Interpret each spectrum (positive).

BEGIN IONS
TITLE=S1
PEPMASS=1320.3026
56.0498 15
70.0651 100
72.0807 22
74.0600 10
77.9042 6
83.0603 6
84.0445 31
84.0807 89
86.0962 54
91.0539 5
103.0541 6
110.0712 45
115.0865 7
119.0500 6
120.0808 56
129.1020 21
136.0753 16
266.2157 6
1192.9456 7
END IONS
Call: By mass alone: 136.0753 C8H10NO+, 129.1020 C6H13N2O+, 120.0808 C8H10N+, 115.0865 C5H11N2O+, 110.0712 C5H8N3+, 103.0541 C8H7+, 91.0539 C7H7+, 86.0962 C5H12N+, 84.0807 C5H10N+, 84.0445 C4H6NO+, 83.0603 C4H7N2+, 74.0600 C3H8NO+, 72.0807 C4H10N+, 70.0651 C4H8N+, 56.0498 C3H6N+. Often a marker: 136.0753 (tyrosine immonium), 120.0808 (phenylalanine immonium), 110.0712 (histidine immonium); isomers are possible. It comes off at 6.5 min.

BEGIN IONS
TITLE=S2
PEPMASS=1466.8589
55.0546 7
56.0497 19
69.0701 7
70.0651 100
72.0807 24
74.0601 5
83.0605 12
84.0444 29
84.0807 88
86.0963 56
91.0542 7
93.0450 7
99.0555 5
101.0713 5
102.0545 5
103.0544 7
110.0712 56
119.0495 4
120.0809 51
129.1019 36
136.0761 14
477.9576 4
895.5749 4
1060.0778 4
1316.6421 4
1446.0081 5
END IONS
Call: By mass alone: 136.0761 C8H10NO+, 129.1019 C6H13N2O+, 120.0809 C8H10N+, 110.0712 C5H8N3+, 103.0544 C8H7+, 102.0545 C4H8NO2+, 93.0450 C5H5N2+, 91.0542 C7H7+, 86.0963 C5H12N+, 84.0807 C5H10N+, 84.0444 C4H6NO+, 83.0605 C4H7N2+, 74.0601 C3H8NO+, 72.0807 C4H10N+, 70.0651 C4H8N+, 69.0701 C5H9+, 56.0497 C3H6N+, 55.0546 C4H7+. Often a marker: 120.0809 (phenylalanine immonium), 110.0712 (histidine immonium), 86.0963 (leucine or isoleucine immonium); isomers are possible. It comes off at 7.0 min.

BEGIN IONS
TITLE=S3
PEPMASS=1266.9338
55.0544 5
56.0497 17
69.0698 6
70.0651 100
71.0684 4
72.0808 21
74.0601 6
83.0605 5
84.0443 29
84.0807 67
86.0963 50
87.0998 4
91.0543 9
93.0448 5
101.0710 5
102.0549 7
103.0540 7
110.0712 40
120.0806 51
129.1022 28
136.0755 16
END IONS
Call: By mass alone: 136.0755 C8H10NO+, 129.1022 C6H13N2O+, 120.0806 C8H10N+, 110.0712 C5H8N3+, 103.0540 C8H7+, 102.0549 C4H8NO2+, 93.0448 C5H5N2+, 91.0543 C7H7+, 86.0963 C5H12N+, 84.0807 C5H10N+, 84.0443 C4H6NO+, 83.0605 C4H7N2+, 74.0601 C3H8NO+, 72.0808 C4H10N+, 70.0651 C4H8N+, 69.0698 C5H9+, 56.0497 C3H6N+, 55.0544 C4H7+. Often a marker: 136.0755 (tyrosine immonium), 120.0806 (phenylalanine immonium), 110.0712 (histidine immonium); isomers are possible. It comes off at 5.5 min.

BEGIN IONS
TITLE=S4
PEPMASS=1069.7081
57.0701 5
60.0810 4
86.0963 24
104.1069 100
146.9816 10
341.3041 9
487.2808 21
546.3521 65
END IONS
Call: By mass alone: 104.1069 C5H14NO+, 86.0963 C5H12N+, 57.0701 C4H9+. Often a marker: 104.1069 (choline), 86.0963 (leucine or isoleucine immonium); isomers are possible. It comes off at 8.2 min.

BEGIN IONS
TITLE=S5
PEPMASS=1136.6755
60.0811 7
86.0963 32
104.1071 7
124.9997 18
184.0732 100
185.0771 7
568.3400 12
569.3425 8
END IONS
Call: Tentative composition C60H101N2O14P2+. What was isolated is the M+1 isotope of that ion. It comes off at 7.2 min.

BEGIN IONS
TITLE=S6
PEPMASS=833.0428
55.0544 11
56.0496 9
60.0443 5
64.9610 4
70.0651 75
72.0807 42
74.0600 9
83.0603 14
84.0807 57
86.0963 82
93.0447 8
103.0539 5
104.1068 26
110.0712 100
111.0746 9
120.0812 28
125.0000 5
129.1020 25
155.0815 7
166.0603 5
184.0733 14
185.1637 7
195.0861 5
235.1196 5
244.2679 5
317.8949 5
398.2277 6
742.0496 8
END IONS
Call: By mass alone: 166.0603 C7H8N3O2+, 155.0815 C7H11N2O2+, 129.1020 C6H13N2O+, 120.0812 C8H10N+, 110.0712 C5H8N3+, 104.1068 C5H14NO+, 93.0447 C5H5N2+, 86.0963 C5H12N+, 84.0807 C5H10N+, 83.0603 C4H7N2+, 74.0600 C3H8NO+, 72.0807 C4H10N+, 70.0651 C4H8N+, 56.0496 C3H6N+, 55.0544 C4H7+. Often a marker: 120.0812 (phenylalanine immonium), 110.0712 (histidine immonium), 104.1068 (choline); isomers are possible. It comes off at 7.4 min.

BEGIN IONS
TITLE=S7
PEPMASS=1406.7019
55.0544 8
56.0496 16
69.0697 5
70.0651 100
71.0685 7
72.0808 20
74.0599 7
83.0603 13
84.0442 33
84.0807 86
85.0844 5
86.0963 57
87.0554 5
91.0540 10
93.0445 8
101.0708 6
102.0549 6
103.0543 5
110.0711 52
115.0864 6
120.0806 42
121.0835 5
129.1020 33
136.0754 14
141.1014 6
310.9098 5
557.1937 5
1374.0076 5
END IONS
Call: By mass alone: 136.0754 C8H10NO+, 129.1020 C6H13N2O+, 120.0806 C8H10N+, 115.0864 C5H11N2O+, 110.0711 C5H8N3+, 102.0549 C4H8NO2+, 101.0708 C4H9N2O+, 93.0445 C5H5N2+, 91.0540 C7H7+, 87.0554 C3H7N2O+, 86.0963 C5H12N+, 84.0807 C5H10N+, 84.0442 C4H6NO+, 83.0603 C4H7N2+, 74.0599 C3H8NO+, 72.0808 C4H10N+, 70.0651 C4H8N+, 69.0697 C5H9+, 56.0496 C3H6N+, 55.0544 C4H7+. Often a marker: 120.0806 (phenylalanine immonium), 110.0711 (histidine immonium), 86.0963 (leucine or isoleucine immonium); isomers are possible. It comes off at 5.6 min.

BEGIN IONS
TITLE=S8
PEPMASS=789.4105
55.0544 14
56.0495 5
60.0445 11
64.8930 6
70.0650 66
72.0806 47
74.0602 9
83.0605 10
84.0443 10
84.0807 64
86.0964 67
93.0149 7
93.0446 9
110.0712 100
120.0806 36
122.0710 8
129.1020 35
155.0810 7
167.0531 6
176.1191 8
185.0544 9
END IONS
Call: By mass alone: 129.1020 C6H13N2O+, 122.0710 C6H8N3+, 120.0806 C8H10N+, 110.0712 C5H8N3+, 93.0446 C5H5N2+, 86.0964 C5H12N+, 84.0807 C5H10N+, 84.0443 C4H6NO+, 83.0605 C4H7N2+, 74.0602 C3H8NO+, 72.0806 C4H10N+, 70.0650 C4H8N+, 60.0445 C2H6NO+, 56.0495 C3H6N+, 55.0544 C4H7+. Often a marker: 120.0806 (phenylalanine immonium), 110.0712 (histidine immonium), 86.0964 (leucine or isoleucine immonium); isomers are possible. It comes off at 7.4 min.

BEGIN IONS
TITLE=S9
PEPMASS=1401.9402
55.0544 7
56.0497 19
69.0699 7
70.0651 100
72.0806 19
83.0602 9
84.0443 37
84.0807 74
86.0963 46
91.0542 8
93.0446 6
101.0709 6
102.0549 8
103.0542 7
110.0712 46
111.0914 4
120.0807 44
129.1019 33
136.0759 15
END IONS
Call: By mass alone: 136.0759 C8H10NO+, 129.1019 C6H13N2O+, 120.0807 C8H10N+, 110.0712 C5H8N3+, 103.0542 C8H7+, 102.0549 C4H8NO2+, 101.0709 C4H9N2O+, 93.0446 C5H5N2+, 91.0542 C7H7+, 86.0963 C5H12N+, 84.0807 C5H10N+, 84.0443 C4H6NO+, 83.0602 C4H7N2+, 72.0806 C4H10N+, 70.0651 C4H8N+, 69.0699 C5H9+, 56.0497 C3H6N+, 55.0544 C4H7+. Often a marker: 136.0759 (tyrosine immonium), 120.0807 (phenylalanine immonium), 110.0712 (histidine immonium); isomers are possible. It comes off at 6.1 min.

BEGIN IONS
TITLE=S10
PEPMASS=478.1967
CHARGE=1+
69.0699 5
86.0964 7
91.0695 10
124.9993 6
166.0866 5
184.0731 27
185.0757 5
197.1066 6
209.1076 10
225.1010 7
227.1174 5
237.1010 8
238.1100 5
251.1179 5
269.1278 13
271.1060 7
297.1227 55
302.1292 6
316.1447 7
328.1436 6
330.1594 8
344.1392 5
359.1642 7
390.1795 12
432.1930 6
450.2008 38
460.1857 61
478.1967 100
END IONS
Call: Precursor loses H2O to 460.1857, CO to 450.2008, C6H10O5 to 316.1447. By mass alone: 166.0866 C9H12NO2+, 86.0964 C5H12N+, 69.0699 C5H9+. It comes off at 6.1 min.

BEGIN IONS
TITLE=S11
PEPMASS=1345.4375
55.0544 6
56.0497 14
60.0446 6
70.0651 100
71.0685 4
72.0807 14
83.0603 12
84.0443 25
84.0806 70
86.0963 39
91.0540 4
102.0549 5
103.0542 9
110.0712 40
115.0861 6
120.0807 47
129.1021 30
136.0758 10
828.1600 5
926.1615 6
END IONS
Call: By mass alone: 136.0758 C8H10NO+, 129.1021 C6H13N2O+, 120.0807 C8H10N+, 115.0861 C5H11N2O+, 110.0712 C5H8N3+, 103.0542 C8H7+, 102.0549 C4H8NO2+, 86.0963 C5H12N+, 84.0806 C5H10N+, 84.0443 C4H6NO+, 83.0603 C4H7N2+, 72.0807 C4H10N+, 70.0651 C4H8N+, 60.0446 C2H6NO+, 56.0497 C3H6N+, 55.0544 C4H7+. Often a marker: 120.0807 (phenylalanine immonium), 110.0712 (histidine immonium), 86.0963 (leucine or isoleucine immonium); isomers are possible. It comes off at 6.8 min.

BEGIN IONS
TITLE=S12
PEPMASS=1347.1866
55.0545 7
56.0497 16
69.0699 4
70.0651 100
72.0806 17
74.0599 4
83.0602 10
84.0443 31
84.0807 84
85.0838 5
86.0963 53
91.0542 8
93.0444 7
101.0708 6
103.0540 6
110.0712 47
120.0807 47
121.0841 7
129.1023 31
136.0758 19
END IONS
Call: By mass alone: 136.0758 C8H10NO+, 129.1023 C6H13N2O+, 120.0807 C8H10N+, 110.0712 C5H8N3+, 103.0540 C8H7+, 101.0708 C4H9N2O+, 93.0444 C5H5N2+, 91.0542 C7H7+, 86.0963 C5H12N+, 84.0807 C5H10N+, 84.0443 C4H6NO+, 83.0602 C4H7N2+, 72.0806 C4H10N+, 70.0651 C4H8N+, 56.0497 C3H6N+, 55.0545 C4H7+. Often a marker: 136.0758 (tyrosine immonium), 120.0807 (phenylalanine immonium), 110.0712 (histidine immonium); isomers are possible. It comes off at 6.0 min.

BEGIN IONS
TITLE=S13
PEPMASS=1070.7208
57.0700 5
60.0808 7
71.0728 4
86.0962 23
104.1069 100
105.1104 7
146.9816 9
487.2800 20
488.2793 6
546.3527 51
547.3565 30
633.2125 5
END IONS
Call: The ion is C52H108N2NaO14P2+. What was isolated is the M+1 isotope of that ion. It comes off at 8.2 min.

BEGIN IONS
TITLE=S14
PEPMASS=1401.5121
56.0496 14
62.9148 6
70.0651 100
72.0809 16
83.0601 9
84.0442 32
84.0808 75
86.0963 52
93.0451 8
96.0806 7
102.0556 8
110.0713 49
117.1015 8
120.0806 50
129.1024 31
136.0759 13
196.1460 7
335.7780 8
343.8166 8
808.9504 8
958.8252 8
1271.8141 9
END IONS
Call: By mass alone: 136.0759 C8H10NO+, 129.1024 C6H13N2O+, 120.0806 C8H10N+, 117.1015 C5H13N2O+, 110.0713 C5H8N3+, 96.0806 C6H10N+, 93.0451 C5H5N2+, 86.0963 C5H12N+, 84.0808 C5H10N+, 84.0442 C4H6NO+, 83.0601 C4H7N2+, 72.0809 C4H10N+, 70.0651 C4H8N+, 56.0496 C3H6N+. Often a marker: 120.0806 (phenylalanine immonium), 110.0713 (histidine immonium), 86.0963 (leucine or isoleucine immonium); isomers are possible. It comes off at 6.5 min.

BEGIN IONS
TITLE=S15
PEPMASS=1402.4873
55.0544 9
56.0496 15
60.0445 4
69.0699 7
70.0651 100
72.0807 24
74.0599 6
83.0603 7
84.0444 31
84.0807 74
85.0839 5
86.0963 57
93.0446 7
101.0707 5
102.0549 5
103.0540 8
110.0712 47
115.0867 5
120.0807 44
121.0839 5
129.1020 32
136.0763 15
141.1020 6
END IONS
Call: By mass alone: 141.1020 C7H13N2O+, 129.1020 C6H13N2O+, 120.0807 C8H10N+, 115.0867 C5H11N2O+, 110.0712 C5H8N3+, 103.0540 C8H7+, 102.0549 C4H8NO2+, 93.0446 C5H5N2+, 86.0963 C5H12N+, 84.0807 C5H10N+, 84.0444 C4H6NO+, 83.0603 C4H7N2+, 74.0599 C3H8NO+, 72.0807 C4H10N+, 70.0651 C4H8N+, 69.0699 C5H9+, 56.0496 C3H6N+, 55.0544 C4H7+. Often a marker: 120.0807 (phenylalanine immonium), 110.0712 (histidine immonium), 86.0963 (leucine or isoleucine immonium); isomers are possible. It comes off at 6.6 min.

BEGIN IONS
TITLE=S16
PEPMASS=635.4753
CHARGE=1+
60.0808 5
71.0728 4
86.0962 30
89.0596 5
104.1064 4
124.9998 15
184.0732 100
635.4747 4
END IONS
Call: By mass alone: 86.0962 C5H12N+, 60.0808 C3H10N+. Candidate ion formulas, none certain: C33H68N2O7P+ 0.16. It comes off at 8.7 min.

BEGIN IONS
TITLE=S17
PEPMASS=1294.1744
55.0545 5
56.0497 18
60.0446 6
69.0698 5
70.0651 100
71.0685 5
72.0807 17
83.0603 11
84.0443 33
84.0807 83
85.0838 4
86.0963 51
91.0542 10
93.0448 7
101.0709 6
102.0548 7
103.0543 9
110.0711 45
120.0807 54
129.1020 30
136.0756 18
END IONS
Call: By mass alone: 136.0756 C8H10NO+, 129.1020 C6H13N2O+, 120.0807 C8H10N+, 110.0711 C5H8N3+, 103.0543 C8H7+, 102.0548 C4H8NO2+, 101.0709 C4H9N2O+, 93.0448 C5H5N2+, 91.0542 C7H7+, 86.0963 C5H12N+, 84.0807 C5H10N+, 84.0443 C4H6NO+, 83.0603 C4H7N2+, 72.0807 C4H10N+, 70.0651 C4H8N+, 69.0698 C5H9+, 60.0446 C2H6NO+, 56.0497 C3H6N+, 55.0545 C4H7+. Often a marker: 136.0756 (tyrosine immonium), 120.0807 (phenylalanine immonium), 110.0711 (histidine immonium); isomers are possible. It comes off at 5.5 min.

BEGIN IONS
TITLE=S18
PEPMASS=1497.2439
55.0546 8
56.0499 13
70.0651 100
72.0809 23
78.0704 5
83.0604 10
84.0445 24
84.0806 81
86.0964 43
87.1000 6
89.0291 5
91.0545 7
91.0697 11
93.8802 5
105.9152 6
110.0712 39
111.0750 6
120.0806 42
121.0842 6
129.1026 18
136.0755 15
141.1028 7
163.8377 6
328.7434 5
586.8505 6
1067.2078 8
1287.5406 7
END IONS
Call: By mass alone: 141.1028 C7H13N2O+, 136.0755 C8H10NO+, 129.1026 C6H13N2O+, 120.0806 C8H10N+, 110.0712 C5H8N3+, 91.0545 C7H7+, 86.0964 C5H12N+, 84.0806 C5H10N+, 84.0445 C4H6NO+, 83.0604 C4H7N2+, 72.0809 C4H10N+, 70.0651 C4H8N+, 56.0499 C3H6N+, 55.0546 C4H7+. Often a marker: 136.0755 (tyrosine immonium), 120.0806 (phenylalanine immonium), 110.0712 (histidine immonium); isomers are possible. It comes off at 6.3 min.

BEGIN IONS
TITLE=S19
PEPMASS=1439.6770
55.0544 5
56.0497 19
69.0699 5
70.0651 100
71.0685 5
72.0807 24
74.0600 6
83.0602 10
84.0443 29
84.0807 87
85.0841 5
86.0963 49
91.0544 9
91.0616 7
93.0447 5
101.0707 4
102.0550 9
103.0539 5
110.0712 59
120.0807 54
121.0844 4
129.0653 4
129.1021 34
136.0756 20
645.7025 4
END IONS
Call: By mass alone: 136.0756 C8H10NO+, 129.1021 C6H13N2O+, 120.0807 C8H10N+, 110.0712 C5H8N3+, 103.0539 C8H7+, 102.0550 C4H8NO2+, 91.0544 C7H7+, 86.0963 C5H12N+, 84.0807 C5H10N+, 84.0443 C4H6NO+, 83.0602 C4H7N2+, 74.0600 C3H8NO+, 72.0807 C4H10N+, 70.0651 C4H8N+, 69.0699 C5H9+, 56.0497 C3H6N+, 55.0544 C4H7+. Often a marker: 136.0756 (tyrosine immonium), 120.0807 (phenylalanine immonium), 110.0712 (histidine immonium); isomers are possible. It comes off at 5.5 min.

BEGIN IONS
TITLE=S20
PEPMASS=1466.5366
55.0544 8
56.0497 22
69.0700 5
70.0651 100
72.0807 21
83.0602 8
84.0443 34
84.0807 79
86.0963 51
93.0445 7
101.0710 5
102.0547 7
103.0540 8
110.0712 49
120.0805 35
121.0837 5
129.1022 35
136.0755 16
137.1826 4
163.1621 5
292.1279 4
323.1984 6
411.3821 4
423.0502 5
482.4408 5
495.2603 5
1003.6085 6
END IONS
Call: By mass alone: 136.0755 C8H10NO+, 129.1022 C6H13N2O+, 120.0805 C8H10N+, 110.0712 C5H8N3+, 103.0540 C8H7+, 102.0547 C4H8NO2+, 101.0710 C4H9N2O+, 93.0445 C5H5N2+, 86.0963 C5H12N+, 84.0807 C5H10N+, 84.0443 C4H6NO+, 83.0602 C4H7N2+, 72.0807 C4H10N+, 70.0651 C4H8N+, 56.0497 C3H6N+, 55.0544 C4H7+. Often a marker: 136.0755 (tyrosine immonium), 120.0805 (phenylalanine immonium), 110.0712 (histidine immonium); isomers are possible. It comes off at 6.4 min.

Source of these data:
Organism or sample type: Mus musculus
Acquired on: Q Exactive
Preparation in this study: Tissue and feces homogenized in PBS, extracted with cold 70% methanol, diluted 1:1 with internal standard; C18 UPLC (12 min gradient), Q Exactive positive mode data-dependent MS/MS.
Genotype: Baat knockout
Material: blood serum
Extract: 70% methanol
Study: BAAT knockout mouse metabolome
